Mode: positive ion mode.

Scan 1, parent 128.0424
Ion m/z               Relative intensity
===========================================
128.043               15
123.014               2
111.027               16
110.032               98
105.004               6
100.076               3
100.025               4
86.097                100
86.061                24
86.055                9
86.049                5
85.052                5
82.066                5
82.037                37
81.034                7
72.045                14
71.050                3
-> Neutral losses: H2O to 110.032, CH2O2 to 82.037. Small ions: 82.066 C5H8N+. Formula: undetermined. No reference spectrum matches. It comes off at 6.4 min.

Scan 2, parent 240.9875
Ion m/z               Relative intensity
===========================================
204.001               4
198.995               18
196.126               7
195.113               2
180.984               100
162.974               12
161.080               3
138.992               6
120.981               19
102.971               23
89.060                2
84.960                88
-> Likely inorganic or metal-containing ion. Estimated probability 0.80. It comes off at 6.4 min.

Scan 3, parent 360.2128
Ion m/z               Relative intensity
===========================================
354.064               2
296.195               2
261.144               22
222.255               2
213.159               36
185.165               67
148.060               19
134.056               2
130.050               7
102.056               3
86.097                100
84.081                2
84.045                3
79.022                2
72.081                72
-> [M+H]+ of C16H29N3O6; a weak lead is Ile-Val-Glu, CCC(C)C(N)C(=O)NC(C(=O)NC(CCC(=O)O)C(=O)O)C(C)C or something close to it. Likely class: Polypeptides. Estimated probability 0.52. It comes off at 6.5 min.
Fragment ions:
72.081 C4H10N+
86.097 C5H12N+
130.050 C5H8NO3+
148.060 C5H10NO4+
185.165 C10H21N2O+
213.159 C11H21N2O2+
Chance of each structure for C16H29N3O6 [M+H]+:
Ile-Val-Glu, CCC(C)C(N)C(=O)NC(C(=O)NC(CCC(=O)O)C(=O)O)C(C)C 38%
Leu-Val-Glu, CC(C)CC(N)C(=O)NC(C(=O)NC(CCC(=O)O)C(=O)O)C(C)C 6%
Val-Ile-Glu, CCC(C)C(NC(=O)C(N)C(C)C)C(=O)NC(CCC(=O)O)C(=O)O 4%
something else 52%

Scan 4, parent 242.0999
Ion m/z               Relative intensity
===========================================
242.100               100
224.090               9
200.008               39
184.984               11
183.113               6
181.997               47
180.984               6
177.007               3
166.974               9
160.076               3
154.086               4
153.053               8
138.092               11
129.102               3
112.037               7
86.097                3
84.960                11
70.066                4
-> Ion formula C9H17NNaO5+; adduct and structure open. This scan alone may not settle the call. It comes off at 6.5 min.

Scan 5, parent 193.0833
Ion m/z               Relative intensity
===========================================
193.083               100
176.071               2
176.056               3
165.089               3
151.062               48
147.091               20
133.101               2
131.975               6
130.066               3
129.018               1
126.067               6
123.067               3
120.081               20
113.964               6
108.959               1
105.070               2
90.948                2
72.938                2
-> Tentative composition C7H9N6O+. Estimated probability 0.51. It comes off at 6.5 min.
Fragment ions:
123.067 C5H7N4+
126.067 C5H8N3O+
151.062 C6H7N4O+
165.089 C6H9N6+
176.056 C7H6N5O+
193.083 precursor

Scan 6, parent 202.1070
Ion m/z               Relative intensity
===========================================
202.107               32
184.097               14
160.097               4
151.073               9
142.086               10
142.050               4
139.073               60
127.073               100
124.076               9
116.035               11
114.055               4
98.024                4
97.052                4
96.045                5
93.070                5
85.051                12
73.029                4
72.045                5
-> Ion formula C9H16NO4+; adduct and structure open. This ion alone may not settle the call. Much of the strong signal is not assigned to this ion. It comes off at 6.5 min.

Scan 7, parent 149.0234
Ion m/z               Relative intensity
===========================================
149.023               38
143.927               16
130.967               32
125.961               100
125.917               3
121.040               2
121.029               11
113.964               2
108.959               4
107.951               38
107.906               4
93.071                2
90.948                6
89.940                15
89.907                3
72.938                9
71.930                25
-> Likely inorganic or metal-containing ion. Estimated probability 0.80. It comes off at 6.6 min.

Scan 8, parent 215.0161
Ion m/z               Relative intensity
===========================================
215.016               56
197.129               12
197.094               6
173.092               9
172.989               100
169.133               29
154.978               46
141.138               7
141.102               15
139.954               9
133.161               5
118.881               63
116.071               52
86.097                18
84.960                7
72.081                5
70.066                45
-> Formula: undetermined. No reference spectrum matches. It comes off at 6.6 min.

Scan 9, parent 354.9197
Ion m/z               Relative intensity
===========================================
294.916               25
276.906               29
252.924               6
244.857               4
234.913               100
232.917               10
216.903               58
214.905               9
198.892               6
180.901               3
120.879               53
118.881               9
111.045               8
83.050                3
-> Likely inorganic or metal-containing ion. Estimated probability 0.80. It comes off at 6.6 min.

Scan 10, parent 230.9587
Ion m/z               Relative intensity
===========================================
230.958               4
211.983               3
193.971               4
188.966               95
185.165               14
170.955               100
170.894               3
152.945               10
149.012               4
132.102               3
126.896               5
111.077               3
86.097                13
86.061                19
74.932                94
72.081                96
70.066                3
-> Likely inorganic or metal-containing ion. Estimated probability 0.80. It comes off at 6.6 min.

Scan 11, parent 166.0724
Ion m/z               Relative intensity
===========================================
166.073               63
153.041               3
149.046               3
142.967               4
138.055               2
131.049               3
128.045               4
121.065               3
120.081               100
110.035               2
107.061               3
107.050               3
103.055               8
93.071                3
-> Tentative composition C6H8N5O+. Much of the strong signal is not assigned to this ion. It comes off at 6.6 min.

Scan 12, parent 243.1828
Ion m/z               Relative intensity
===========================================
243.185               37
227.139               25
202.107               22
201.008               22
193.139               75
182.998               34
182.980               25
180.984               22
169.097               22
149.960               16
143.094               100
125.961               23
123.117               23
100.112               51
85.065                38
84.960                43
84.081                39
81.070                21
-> Small ions: 169.097 C8H13N2O2+, 123.117 C9H15+, 100.112 C6H14N+, 84.081 C5H10N+, 81.070 C6H9+. Often a marker: 84.081 (lysine or pipecolate immonium); isomers are possible. Formula: undetermined. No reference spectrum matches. It comes off at 6.6 min.

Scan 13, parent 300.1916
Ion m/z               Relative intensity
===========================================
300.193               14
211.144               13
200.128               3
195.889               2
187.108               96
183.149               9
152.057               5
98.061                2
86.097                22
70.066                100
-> C14H26N3O4+; most likely C14H25N3O4 as [M+H]+. No structure assigned. Likely class: Carboxylic acids and derivatives. Estimated probability 1.00. It comes off at 6.6 min.
Fragment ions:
70.066 C4H8N+
86.097 C5H12N+
183.149 C10H19N2O+
187.108 C8H15N2O3+
211.144 C11H19N2O2+
300.193 precursor
Chance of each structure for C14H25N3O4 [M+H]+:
Ile-Pro-Ala, CCC(C)C(N)C(=O)N1CCCC1C(=O)NC(C)C(=O)O 16%
Leu-Pro-Ala, CC(C)CC(N)C(=O)N1CCCC1C(=O)NC(C)C(=O)O 11%
something else 73%

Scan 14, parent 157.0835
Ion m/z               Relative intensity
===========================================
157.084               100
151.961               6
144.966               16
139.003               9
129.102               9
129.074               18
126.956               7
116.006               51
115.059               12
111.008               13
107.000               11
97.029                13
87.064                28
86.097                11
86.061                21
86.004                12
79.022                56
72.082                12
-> Small ions: 97.029 C5H5O2+, 86.061 C4H8NO+. Formula: undetermined. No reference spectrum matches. It comes off at 6.7 min.

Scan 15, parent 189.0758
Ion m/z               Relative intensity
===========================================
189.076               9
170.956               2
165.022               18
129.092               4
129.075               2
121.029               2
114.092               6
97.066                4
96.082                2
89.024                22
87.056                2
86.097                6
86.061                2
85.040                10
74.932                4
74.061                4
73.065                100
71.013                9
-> Tentative composition C8H13O5+. This spectrum alone may not be enough to confirm it. Estimated probability 0.83. It comes off at 6.7 min.
Fragment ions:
71.013 C3H3O2+
73.065 C4H9O+
89.024 C3H5O3+
97.066 C6H9O+
189.076 precursor

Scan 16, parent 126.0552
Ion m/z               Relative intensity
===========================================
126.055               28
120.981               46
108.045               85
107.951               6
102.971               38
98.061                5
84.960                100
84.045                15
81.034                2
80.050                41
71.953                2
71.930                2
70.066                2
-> C6H8NO2+; most likely C6H7NO2 as [M+H]+. No structure assigned. It comes off at 6.7 min.

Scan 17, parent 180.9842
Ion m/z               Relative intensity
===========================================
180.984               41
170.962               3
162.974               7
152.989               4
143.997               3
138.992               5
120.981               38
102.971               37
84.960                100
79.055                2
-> Probably not a sample metabolite as such: calcium adduct ion, CaC3H9O4S+. Estimated probability 0.82. It comes off at 6.7 min.

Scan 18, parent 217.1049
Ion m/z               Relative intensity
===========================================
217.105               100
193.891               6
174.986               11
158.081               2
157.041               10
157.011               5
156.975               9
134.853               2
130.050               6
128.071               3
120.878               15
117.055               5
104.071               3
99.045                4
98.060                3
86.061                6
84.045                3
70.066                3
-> Small ions: 158.081 C7H12NO3+, 98.060 C5H8NO+, 86.061 C4H8NO+, 84.045 C4H6NO+. Often a marker: 84.045 (glutamate or glutamine fragment); isomers are possible. Formula: undetermined. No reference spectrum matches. It comes off at 6.7 min.

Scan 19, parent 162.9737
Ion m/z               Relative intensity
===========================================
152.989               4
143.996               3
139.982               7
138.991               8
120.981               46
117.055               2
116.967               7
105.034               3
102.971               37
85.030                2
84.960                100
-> Probably not a sample metabolite as such: calcium adduct ion, CaC3H7O3S+. Estimated probability 0.65. It comes off at 6.8 min.

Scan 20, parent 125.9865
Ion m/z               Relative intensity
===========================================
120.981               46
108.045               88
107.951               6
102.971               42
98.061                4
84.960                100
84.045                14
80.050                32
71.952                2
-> Probably not a sample metabolite as such: calcium adduct ion, CaC3H4NO2+. Estimated probability 0.65. It comes off at 6.8 min.

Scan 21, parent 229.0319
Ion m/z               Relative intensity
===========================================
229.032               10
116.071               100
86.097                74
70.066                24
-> Formula: undetermined. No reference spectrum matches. It comes off at 6.8 min.

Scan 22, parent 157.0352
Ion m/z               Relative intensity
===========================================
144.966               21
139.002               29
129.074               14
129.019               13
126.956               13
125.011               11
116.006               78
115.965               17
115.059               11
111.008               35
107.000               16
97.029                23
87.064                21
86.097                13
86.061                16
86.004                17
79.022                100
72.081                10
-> The ion at 79.022 would be the monomer if this is a proton-bound dimer. Small ions: 86.061 C4H8NO+. Formula: undetermined. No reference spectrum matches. It comes off at 6.8 min.

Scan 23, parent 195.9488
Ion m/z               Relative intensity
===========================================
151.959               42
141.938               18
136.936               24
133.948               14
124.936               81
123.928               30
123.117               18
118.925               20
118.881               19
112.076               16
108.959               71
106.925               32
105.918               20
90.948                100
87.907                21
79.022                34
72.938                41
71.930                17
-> Likely inorganic or metal-containing ion. Estimated probability 0.80. It comes off at 6.8 min.

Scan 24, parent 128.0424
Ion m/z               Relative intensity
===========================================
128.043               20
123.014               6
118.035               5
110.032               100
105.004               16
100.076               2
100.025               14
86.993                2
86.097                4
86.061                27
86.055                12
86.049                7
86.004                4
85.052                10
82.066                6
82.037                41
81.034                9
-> Tentative composition C6H7O3+. The selected precursor is its M+1 isotope peak. It comes off at 6.8 min.

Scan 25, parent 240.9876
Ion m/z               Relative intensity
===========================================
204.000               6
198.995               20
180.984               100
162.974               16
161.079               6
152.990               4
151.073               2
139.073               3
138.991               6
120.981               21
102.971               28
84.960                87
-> Likely inorganic or metal-containing ion. Estimated probability 0.80. It comes off at 6.8 min.

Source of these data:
Organisms in the study include: Fungi, Bacteria, Eukaryota
Study design: Ocean sediments from the Arctic and the Gulf of Maine were profiled by untargeted metabolomics. The runs are single environmental samples with no treatment groups.
Preparation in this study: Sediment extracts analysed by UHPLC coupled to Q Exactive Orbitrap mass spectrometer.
Sample metadata: method: UHPLC Q Exactive Orbitrap; material: ocean sediment
Dataset: Ocean Sediments
Tags: Ocean sediments, marine metabolites
